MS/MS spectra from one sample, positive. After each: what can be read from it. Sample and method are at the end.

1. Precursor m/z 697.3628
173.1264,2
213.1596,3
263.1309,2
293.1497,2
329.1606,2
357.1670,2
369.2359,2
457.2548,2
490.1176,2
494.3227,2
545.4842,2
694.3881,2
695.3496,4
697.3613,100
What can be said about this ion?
Tentative composition C30H58NaO16+. Another ion of the same compound would help confirm this. Retention time: 4.2 min.

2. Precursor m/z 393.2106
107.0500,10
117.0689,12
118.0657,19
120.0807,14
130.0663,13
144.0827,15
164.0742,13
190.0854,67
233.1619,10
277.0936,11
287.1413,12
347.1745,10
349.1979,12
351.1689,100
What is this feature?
Small ions: 130.0663 C9H8N+, 120.0807 C8H10N+, 118.0657 C8H8N+. Retention time: 4.4 min.

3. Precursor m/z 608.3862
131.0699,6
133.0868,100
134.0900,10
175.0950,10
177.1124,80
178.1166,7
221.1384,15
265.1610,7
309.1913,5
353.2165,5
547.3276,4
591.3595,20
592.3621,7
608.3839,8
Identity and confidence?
[M+NH4]+ of C26H54O14, probably HO-PEG13-OH, OCCOCCOCCOCCOCCOCCOCCOCCOCCOCCOCCOCCOCCO. Class: Organooxygen compounds. Retention time: 4.1 min.
Ranked candidates for C26H54O14 [M+NH4]+: HO-PEG13-OH, OCCOCCOCCOCCOCCOCCOCCOCCOCCOCCOCCOCCOCCO (0.74); none of these (0.26)
Peak assignments: 131.0699: C6H11O3+; 133.0868: C6H13O3+ from *CCOCCOCCO; 175.0950: C8H15O4+; 177.1124: C8H17O4+ from *CCOCCOCCOCCO; 221.1384: C10H21O5+ from *CCOCCOCCOCCOCCO; 265.1610: C19H21O+; 309.1913: C14H29O7+ from *CCOCCOCCOCCOCCOCCOCCO; 591.3595: C26H55O14+ loss of NH3; 608.3839: C26H58NO14+ (precursor)

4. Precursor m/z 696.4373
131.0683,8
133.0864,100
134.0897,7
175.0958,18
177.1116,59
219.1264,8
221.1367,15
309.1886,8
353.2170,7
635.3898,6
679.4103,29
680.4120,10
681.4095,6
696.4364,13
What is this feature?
Tentatively HO-PEG15-OH, OCCOCCOCCOCCOCCOCCOCCOCCOCCOCCOCCOCCOCCOCCOCCO (C30H62O16, [M+NH4]+). Class: Organooxygen compounds. Retention time: 4.3 min.
Ranked candidates for C30H62O16 [M+NH4]+: HO-PEG15-OH, OCCOCCOCCOCCOCCOCCOCCOCCOCCOCCOCCOCCOCCOCCOCCO (0.68); none of these (0.32)
Peak assignments: 133.0864: C6H13O3+; 175.0958: C8H15O4+; 177.1116: C8H17O4+; 221.1367: C10H21O5+; 309.1886: C14H29O7+; 353.2170: C16H33O8+; 635.3898: C28H59O15+ loss of C2H7NO; 679.4103: C30H63O16+ loss of NH3; 696.4364: C30H66NO16+ (precursor)

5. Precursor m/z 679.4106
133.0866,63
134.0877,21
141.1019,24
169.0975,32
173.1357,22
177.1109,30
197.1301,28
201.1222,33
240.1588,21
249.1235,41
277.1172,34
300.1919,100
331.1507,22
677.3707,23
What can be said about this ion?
No annotation. Retention time: 4.4 min.

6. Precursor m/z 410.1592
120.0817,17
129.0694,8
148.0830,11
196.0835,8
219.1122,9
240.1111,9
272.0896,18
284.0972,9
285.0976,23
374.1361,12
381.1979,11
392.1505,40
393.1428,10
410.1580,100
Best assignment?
Likely formula C23H23NO6 ([M+H]+, ion C23H24NO6+). A better scan would help confirm this. Retention time: 4.4 min.
Peak assignments: 120.0817: C8H10N+; 129.0694: C10H9+; 196.0835: C6H14NO6+; 272.0896: C15H14NO4+; 374.1361: C23H20NO4+ loss of 2 H2O; 392.1505: C23H22NO5+ loss of H2O; 410.1580: C23H24NO6+ (precursor)

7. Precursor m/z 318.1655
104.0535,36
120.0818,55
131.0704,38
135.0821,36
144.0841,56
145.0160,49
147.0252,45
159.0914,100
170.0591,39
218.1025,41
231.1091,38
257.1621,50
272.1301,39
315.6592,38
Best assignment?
Small ions: 120.0818 C8H10N+. Possible markers: 120.0818 (phenylalanine immonium). Retention time: 4.1 min.

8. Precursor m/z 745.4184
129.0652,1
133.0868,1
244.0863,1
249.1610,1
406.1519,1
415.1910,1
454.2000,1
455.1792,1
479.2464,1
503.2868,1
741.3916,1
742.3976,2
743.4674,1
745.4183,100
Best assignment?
Tentative composition C32H66NaO17+. A better scan would help confirm this. Retention time: 4.4 min.

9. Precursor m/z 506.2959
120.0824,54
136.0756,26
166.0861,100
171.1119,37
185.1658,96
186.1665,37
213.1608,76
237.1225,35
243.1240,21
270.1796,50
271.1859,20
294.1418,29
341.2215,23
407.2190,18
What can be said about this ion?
Tentative composition C25H40N5O6+. Retention time: 4.2 min.
Peak assignments: 136.0756: C8H10NO+; 166.0861: C9H12NO2+; 171.1119: C8H15N2O2+; 185.1658: C10H21N2O+; 213.1608: C11H21N2O2+; 237.1225: C12H17N2O3+; 294.1418: C9H20N5O6+; 407.2190: C21H31N2O6+ loss of C4H9N3

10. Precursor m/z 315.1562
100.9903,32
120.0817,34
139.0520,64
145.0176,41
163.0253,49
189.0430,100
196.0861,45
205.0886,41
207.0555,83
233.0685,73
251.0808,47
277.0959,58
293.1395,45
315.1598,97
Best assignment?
Small ions: 120.0817 C8H10N+. Possible markers: 120.0817 (phenylalanine immonium). Retention time: 4.1 min.

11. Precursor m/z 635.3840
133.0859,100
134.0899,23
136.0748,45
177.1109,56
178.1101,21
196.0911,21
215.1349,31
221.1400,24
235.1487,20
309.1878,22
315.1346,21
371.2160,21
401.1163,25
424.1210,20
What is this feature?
Tentative composition C28H59O15+. A better scan would help confirm this. Much of the strong signal is not assigned to this ion. Retention time: 4.2 min.

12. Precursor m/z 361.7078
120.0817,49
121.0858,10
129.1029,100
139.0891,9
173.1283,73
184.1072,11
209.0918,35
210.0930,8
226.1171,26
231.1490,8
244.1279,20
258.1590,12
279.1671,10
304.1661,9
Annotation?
Small ions: 120.0817 C8H10N+. Possible markers: 120.0817 (phenylalanine immonium). Retention time: 4.2 min.

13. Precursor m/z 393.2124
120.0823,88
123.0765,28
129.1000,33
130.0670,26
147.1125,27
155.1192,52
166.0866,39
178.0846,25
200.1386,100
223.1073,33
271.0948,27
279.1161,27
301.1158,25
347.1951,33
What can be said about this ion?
Likely formula C19H28N4O5 ([M+H]+, ion C19H29N4O5+). A better scan would help confirm this. Retention time: 4.0 min.
Ranked candidates for C19H28N4O5 [M+H]+: Gln-Val-Phe, CC(C)C(NC(=O)C(N)CCC(N)=O)C(=O)NC(Cc1ccccc1)C(=O)O (0.08); Asn-Ile-Phe, CCC(C)C(NC(=O)C(N)CC(N)=O)C(=O)NC(Cc1ccccc1)C(=O)O (0.04); Leu-Asn-Phe, CC(C)CC(N)C(=O)NC(CC(N)=O)C(=O)NC(Cc1ccccc1)C(=O)O (0.03); none of these (0.85)
Peak assignments: 120.0823: C8H10N+; 123.0765: C3H11N2O3+; 147.1125: C6H15N2O2+; 155.1192: C8H15N2O+; 166.0866: C9H12NO2+; 200.1386: C9H18N3O2+; 223.1073: C11H15N2O3+; 271.0948: C16H15O4+; 301.1158: C16H17N2O4+ loss of C3H12N2O

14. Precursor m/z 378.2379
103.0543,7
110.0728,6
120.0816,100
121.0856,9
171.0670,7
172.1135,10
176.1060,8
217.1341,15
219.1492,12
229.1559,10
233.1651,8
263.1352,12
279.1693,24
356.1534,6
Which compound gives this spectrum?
Tentative composition C20H32N3O4+. Retention time: 4.2 min.
Ranked candidates for C20H31N3O4 [M+H]+: Phe-Val-Ile, CCC(C)C(NC(=O)C(NC(=O)C(N)Cc1ccccc1)C(C)C)C(=O)O (0.16); Val-Phe-Ile, CCC(C)C(NC(=O)C(Cc1ccccc1)NC(=O)C(N)C(C)C)C(=O)O (0.06); none of these (0.78)
Peak assignments: 103.0543: C8H7+; 120.0816: C8H10N+; 172.1135: C12H14N+; 176.1060: C11H14NO+; 217.1341: C13H17N2O+; 219.1492: C13H19N2O+; 229.1559: C11H21N2O3+; 233.1651: C14H21N2O+; 279.1693: C15H23N2O3+ loss of C5H9NO

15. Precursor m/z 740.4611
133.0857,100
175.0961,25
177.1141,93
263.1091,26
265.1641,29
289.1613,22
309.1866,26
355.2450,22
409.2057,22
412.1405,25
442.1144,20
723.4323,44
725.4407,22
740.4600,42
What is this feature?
Tentative composition C32H70NO17+. Retention time: 4.5 min.
Peak assignments: 133.0857: C6H13O3+; 175.0961: C8H15O4+; 263.1091: C18H15O2+; 265.1641: C12H25O6+; 289.1613: C21H21O+; 309.1866: C21H25O2+; 723.4323: C32H67O17+ loss of NH3; 740.4600: C32H70NO17+ (precursor)

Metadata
Source: Homo sapiens
Instrument: maXis
Study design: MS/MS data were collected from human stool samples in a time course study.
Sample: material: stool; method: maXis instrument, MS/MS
Title: Human Stool Study from Human Stool
